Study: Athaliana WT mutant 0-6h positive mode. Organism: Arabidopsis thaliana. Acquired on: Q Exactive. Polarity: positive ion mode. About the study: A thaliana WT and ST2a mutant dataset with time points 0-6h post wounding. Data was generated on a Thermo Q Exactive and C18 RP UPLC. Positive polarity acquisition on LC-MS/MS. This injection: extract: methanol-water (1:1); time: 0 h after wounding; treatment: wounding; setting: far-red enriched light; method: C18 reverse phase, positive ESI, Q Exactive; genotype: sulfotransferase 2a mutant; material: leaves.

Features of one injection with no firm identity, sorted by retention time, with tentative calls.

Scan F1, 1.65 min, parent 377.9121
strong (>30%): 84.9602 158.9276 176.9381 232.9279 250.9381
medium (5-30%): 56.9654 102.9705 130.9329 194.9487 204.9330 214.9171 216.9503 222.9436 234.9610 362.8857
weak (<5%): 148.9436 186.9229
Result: Reads as inorganic or metal-containing ion. Confidence 0.80.

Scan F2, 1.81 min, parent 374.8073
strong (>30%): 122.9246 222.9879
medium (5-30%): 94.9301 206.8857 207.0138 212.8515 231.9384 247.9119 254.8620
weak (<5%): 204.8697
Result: Reads as inorganic or metal-containing ion. Confidence 0.80.

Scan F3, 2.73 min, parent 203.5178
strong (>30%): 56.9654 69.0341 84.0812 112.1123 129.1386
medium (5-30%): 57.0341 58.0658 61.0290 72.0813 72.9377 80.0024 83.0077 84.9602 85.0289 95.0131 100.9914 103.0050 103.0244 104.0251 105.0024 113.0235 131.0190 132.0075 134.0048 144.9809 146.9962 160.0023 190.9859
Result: No formula scored well. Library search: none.
